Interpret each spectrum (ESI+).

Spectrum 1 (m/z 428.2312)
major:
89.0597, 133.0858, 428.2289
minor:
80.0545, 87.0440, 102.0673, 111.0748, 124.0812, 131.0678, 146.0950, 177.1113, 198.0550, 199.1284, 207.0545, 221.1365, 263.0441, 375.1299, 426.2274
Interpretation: Fragments with one fitting formula: 133.0858 C6H13O3+, 89.0597 C4H9O2+, 87.0440 C4H7O2+. Possible markers: 133.0858 (polyethylene glycol unit), 89.0597 (polyethylene glycol unit). RT = 2.5 min

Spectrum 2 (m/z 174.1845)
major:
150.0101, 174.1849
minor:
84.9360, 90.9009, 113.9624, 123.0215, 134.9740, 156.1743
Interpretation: Likely formula C10H23NO ([M+H]+, ion C10H24NO+). RT = 2.5 min

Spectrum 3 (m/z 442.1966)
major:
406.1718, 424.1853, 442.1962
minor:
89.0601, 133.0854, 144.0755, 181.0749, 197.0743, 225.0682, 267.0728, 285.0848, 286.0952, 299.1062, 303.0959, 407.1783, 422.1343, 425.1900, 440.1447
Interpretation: Ion formula probably C23H28N3O6+. RT = 2.6 min.
Peaks:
m/z 144.0755 C5H10N3O2+
m/z 181.0749 C12H9N2+
m/z 267.0728 C12H13NO6+•
m/z 285.0848 C15H13N2O4+ loss of C8H15NO2
m/z 286.0952 C15H14N2O4+•
m/z 299.1062 C21H15O2+ loss of C2H13N3O4
m/z 303.0959 C15H15N2O5+ loss of C8H13NO
m/z 424.1853 C23H26N3O5+ loss of H2O
m/z 442.1962 precursor

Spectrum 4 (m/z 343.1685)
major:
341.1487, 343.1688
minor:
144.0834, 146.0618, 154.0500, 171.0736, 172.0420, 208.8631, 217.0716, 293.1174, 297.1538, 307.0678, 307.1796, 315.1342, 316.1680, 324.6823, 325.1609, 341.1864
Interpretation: Fragments with one fitting formula: 154.0500 C7H8NO3+. RT = 2.7 min

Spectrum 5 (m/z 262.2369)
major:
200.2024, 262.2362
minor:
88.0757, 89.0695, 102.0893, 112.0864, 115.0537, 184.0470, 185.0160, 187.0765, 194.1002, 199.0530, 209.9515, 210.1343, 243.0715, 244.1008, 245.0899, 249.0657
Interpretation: Ion formula probably C14H32NO3+. This scan alone may not settle the call. RT = 2.7 min

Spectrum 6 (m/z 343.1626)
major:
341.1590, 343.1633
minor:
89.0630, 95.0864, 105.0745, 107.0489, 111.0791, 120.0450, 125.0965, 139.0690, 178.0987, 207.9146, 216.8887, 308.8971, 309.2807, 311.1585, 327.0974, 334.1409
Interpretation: Composition C17H24N2NaO4+; not identified further. Another ion of the same compound would help confirm this. RT = 2.7 min

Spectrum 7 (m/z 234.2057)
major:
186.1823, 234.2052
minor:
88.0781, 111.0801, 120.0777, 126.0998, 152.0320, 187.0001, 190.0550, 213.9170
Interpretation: Composition C12H28NO3+; not identified further. This scan alone may not settle the call. RT = 2.7 min

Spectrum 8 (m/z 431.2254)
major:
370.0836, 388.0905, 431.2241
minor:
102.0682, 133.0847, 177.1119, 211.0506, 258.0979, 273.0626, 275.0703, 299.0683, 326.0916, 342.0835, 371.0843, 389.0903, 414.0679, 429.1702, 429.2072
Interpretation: Ion formula probably C19H36NaO9+. Another ion of the same compound would help confirm this. RT = 2.7 min

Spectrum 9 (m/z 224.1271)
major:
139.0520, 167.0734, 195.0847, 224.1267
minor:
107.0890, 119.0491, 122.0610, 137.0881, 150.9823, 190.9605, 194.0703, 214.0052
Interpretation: Ion formula probably C12H18NO3+. This scan alone may not settle the call. RT = 2.7 min

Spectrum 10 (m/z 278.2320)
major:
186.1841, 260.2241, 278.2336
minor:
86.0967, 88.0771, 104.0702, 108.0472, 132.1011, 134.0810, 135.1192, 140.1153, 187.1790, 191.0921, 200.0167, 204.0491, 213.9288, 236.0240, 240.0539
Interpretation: Ion formula probably C14H32NO4+. RT = 2.8 min

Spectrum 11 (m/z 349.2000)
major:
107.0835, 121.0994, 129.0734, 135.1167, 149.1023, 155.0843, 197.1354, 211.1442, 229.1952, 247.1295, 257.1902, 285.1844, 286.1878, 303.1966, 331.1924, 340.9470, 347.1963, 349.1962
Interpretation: Neutral losses: CH2O2 + H2O to 285.1844. Fragments with one fitting formula: 155.0843 C12H11+, 135.1167 C10H15+. RT = 2.9 min

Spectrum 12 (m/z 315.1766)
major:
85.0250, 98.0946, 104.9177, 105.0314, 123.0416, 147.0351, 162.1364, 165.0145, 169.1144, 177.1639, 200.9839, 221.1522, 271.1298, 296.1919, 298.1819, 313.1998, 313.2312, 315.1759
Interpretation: No annotation. RT = 2.9 min

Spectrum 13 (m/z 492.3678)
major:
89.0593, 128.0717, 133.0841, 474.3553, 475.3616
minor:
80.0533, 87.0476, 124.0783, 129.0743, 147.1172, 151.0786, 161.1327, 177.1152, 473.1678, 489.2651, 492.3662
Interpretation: Ion formula probably C29H50NO5+. RT = 2.9 min.
Peaks:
m/z 161.1327 C12H17+
m/z 474.3553 C29H48NO4+ loss of H2O
m/z 475.3616 C29H49NO4+•
m/z 492.3662 precursor

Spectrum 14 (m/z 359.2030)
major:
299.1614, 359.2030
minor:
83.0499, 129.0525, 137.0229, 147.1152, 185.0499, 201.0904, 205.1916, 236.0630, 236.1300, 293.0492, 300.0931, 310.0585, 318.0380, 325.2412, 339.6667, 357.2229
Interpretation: Ion formula probably C22H31O2S+. This scan alone may not settle the call. RT = 2.9 min

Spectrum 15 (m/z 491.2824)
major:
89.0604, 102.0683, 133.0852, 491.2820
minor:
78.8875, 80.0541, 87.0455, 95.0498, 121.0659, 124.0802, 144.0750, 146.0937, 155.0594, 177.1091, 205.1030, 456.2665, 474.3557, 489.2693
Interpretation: Ion formula probably C22H44NaO10+. Another ion of the same compound would help confirm this. RT = 2.9 min

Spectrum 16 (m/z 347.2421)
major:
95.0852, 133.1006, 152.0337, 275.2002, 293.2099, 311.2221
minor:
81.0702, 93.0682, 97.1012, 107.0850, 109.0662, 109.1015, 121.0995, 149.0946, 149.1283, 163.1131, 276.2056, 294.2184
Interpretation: Likely formula C18H34O6 ([M+H]+, ion C18H35O6+). Likely class: Fatty Acyls. RT = 3.0 min.
Structure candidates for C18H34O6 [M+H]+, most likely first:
Phloionic acid, O=C(O)CCCCCCCC(O)C(O)CCCCCCCC(=O)O: 39%
CCCCCC(O)C(O)C1OC1C(O)CCCCCCCC(=O)O: 6%
something else: 55%
Peaks:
m/z 81.0702 C6H9+
m/z 95.0852 C7H11+
m/z 97.1012 C7H13+
m/z 107.0850 C8H11+
m/z 109.1015 C8H13+
m/z 133.1006 C10H13+
m/z 275.2002 C18H27O2+ loss of H8O4
m/z 293.2099 C18H29O3+ loss of 3 H2O
m/z 311.2221 C18H31O4+ loss of 2 H2O

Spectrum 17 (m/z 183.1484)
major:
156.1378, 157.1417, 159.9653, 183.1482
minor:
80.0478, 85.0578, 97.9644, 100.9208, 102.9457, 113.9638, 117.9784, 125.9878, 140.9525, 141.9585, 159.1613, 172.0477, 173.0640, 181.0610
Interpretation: Likely formula C10H18N2O ([M+H]+, ion C10H19N2O+). This scan alone may not settle the call. RT = 3.0 min.
Peaks:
m/z 156.1378 C9H18NO+ loss of HCN
m/z 183.1482 precursor

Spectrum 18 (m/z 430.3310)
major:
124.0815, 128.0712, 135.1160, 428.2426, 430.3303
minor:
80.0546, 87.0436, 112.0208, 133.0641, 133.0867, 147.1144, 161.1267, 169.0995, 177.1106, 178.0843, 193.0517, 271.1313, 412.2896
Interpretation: Ion formula probably C27H44NO3+. RT = 3.0 min

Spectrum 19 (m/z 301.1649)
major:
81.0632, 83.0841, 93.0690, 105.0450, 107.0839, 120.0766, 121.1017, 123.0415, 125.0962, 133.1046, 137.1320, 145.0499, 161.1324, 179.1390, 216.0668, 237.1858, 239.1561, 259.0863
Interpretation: Ion formula probably C15H25O6+. This scan alone may not settle the call. RT = 3.1 min

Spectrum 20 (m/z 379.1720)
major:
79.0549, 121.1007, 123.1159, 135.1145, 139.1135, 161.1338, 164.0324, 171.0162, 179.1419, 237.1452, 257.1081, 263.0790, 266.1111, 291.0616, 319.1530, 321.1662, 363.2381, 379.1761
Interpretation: Fragments with one fitting formula: 123.1159 C9H15+, 121.1007 C9H13+, 79.0549 C6H7+. RT = 3.1 min

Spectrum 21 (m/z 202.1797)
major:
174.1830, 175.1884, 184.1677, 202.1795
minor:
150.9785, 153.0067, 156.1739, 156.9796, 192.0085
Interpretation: Composition C11H24NO2+; not identified further. This scan alone may not settle the call. RT = 3.2 min

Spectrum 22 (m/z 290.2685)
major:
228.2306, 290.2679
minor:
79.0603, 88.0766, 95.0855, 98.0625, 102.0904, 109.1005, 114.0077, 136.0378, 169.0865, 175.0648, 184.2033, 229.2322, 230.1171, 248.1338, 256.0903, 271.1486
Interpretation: Composition C16H36NO3+; not identified further. RT = 3.2 min

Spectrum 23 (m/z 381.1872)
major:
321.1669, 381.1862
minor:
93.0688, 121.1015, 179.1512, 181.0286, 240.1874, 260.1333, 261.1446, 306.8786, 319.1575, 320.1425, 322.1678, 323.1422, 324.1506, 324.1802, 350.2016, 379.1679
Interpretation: Ion formula probably C18H30NaO7+. RT = 3.2 min

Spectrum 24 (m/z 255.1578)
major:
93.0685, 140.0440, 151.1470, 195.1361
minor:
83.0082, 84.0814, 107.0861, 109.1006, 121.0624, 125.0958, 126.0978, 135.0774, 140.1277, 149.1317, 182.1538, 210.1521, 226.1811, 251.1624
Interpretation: Composition C14H23O4+; not identified further. This scan alone may not settle the call. RT = 3.2 min

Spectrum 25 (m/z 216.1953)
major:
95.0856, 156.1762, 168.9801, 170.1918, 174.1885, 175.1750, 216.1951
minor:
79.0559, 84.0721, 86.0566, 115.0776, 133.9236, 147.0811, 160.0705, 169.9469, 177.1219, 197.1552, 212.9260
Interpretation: Ion formula probably C12H26NO2+. RT = 3.2 min

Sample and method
Sample origin: Homo sapiens
MS platform: maXis
Preparation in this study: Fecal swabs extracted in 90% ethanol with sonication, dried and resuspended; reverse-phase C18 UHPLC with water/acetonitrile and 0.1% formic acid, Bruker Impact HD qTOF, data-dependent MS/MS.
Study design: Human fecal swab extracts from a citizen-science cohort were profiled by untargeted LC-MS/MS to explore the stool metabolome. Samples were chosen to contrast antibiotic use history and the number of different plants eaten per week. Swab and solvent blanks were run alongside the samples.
Extract: 90% ethanol
Material: feces (swab extract)
Data set: AMG 500 09202016
